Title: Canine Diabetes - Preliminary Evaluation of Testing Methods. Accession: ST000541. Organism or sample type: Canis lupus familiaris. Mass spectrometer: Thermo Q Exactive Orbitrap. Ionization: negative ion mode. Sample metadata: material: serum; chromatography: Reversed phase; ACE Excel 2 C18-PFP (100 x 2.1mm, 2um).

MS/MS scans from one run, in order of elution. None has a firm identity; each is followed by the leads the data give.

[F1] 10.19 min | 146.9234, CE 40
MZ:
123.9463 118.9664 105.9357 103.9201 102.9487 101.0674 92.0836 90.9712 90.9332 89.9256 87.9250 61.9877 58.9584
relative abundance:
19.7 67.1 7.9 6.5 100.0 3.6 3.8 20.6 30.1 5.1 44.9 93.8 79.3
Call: Reads as inorganic or metal-containing ion. Estimated probability 0.80. The spectrum may be mixed.

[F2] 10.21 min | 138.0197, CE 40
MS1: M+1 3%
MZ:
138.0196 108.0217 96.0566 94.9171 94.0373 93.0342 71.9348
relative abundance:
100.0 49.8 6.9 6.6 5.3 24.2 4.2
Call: Tentatively 2-nitrophenol, O=[N+]([O-])c1ccccc1O (C6H5NO3, [M-H]-).

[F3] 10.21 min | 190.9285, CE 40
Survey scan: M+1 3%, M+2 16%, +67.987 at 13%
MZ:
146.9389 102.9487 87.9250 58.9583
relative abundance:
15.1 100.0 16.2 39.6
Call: Reads as inorganic or metal-containing ion. Estimated probability 0.80.

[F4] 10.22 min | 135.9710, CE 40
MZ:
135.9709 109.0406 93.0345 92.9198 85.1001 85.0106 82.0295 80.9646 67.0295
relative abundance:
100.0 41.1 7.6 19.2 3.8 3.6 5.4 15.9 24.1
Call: Likely formula C2H3NO4S ([M-H]-, ion C2H2NO4S-).

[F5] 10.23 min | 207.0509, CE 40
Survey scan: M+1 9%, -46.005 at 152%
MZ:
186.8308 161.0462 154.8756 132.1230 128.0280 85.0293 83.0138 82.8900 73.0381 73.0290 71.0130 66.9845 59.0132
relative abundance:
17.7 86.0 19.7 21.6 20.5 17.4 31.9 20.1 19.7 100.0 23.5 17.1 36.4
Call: The ion is C7H11O7-. A better scan would help confirm this. Estimated probability 0.97.
Peak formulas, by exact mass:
59.0132 C2H3O2-
71.0130 C3H3O2-
73.0290 C3H5O2-
83.0138 C4H3O2-
85.0293 C4H5O2-
161.0462 C6H9O5- loss of CH2O2

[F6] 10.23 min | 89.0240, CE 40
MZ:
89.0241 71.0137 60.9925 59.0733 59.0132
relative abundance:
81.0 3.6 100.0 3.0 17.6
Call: [M-H]- of C3H6O3; probably Dihydroxyacetone, O=C(CO)CO or a near isomer. Estimated probability 0.72. The spectrum may be mixed.
Candidates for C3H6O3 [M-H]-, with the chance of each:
Dihydroxyacetone, O=C(CO)CO, p=26%
Lactic acid, CC(O)C(=O)O, p=15%
3-hydroxypropionic acid, O=C(O)CCO, p=7%
not listed, p=52%
Peak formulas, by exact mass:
59.0132 C2H3O2- loss of CH2O
60.9925 CHO3- loss of C2H4
89.0241 precursor

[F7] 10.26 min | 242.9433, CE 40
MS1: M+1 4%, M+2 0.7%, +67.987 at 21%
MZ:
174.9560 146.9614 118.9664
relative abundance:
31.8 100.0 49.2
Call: Reads as inorganic or metal-containing ion. Estimated probability 0.80.

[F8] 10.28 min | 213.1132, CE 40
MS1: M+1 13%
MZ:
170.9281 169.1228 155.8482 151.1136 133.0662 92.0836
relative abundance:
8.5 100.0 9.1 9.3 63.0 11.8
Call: Likely formula C11H18O4 ([M-H]-, ion C11H17O4-). Estimated probability 0.84.
Peak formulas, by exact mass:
133.0662 C9H9O- loss of C2H8O3
151.1136 C10H15O- loss of CH2O3
169.1228 C10H17O2- loss of CO2

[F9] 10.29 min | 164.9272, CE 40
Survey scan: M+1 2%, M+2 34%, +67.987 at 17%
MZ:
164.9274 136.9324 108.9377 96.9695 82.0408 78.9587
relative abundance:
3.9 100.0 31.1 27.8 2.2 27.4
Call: Reads as inorganic or metal-containing ion. Estimated probability 0.80.

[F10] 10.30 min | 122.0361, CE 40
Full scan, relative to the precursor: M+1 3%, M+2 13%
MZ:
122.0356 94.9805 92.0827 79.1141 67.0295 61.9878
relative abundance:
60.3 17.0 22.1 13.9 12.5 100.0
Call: Best ion formula, uncertain: C5H4N3O-. Possibly formed in the source.

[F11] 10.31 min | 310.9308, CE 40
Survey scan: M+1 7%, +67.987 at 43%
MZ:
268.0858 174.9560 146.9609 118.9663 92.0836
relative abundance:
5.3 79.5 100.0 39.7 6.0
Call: Reads as inorganic or metal-containing ion. A better scan would help confirm this. Estimated probability 0.78.

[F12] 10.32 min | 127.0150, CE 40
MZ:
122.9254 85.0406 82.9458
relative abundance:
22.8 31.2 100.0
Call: Best ion formula, uncertain: C4H3N2O3-. A better scan would help confirm this. The spectrum may be mixed.

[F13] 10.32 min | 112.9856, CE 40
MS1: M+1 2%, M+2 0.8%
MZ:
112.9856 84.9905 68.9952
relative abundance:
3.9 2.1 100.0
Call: Likely Trifluoroacetic acid, O=C(O)C(F)(F)F (C2HF3O2, [M-H]-). Likely class: Carboxylic acids and derivatives. Estimated probability 0.81.
Candidates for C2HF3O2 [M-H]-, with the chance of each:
Trifluoroacetic acid, O=C(O)C(F)(F)F, p=81%
not listed, p=19%
Peak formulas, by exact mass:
68.9952 CF3- loss of CO2
112.9856 precursor

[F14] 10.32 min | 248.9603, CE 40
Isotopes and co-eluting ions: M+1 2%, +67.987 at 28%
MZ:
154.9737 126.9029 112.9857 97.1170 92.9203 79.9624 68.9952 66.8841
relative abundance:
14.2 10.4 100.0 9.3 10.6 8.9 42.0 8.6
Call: Reads as inorganic or metal-containing ion. Estimated probability 0.80.

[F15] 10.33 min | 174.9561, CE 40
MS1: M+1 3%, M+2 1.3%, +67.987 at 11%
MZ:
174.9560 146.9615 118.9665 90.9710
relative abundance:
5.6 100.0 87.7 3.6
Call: Likely calcium adduct ion: CaC3H3O6-. Estimated probability 0.89.

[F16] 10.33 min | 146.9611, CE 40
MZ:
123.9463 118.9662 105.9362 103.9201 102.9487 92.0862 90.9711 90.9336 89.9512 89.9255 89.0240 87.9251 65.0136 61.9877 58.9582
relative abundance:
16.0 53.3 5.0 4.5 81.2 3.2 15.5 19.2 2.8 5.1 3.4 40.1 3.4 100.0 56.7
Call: Reads as inorganic or metal-containing ion. Estimated probability 0.80. The spectrum may be mixed.
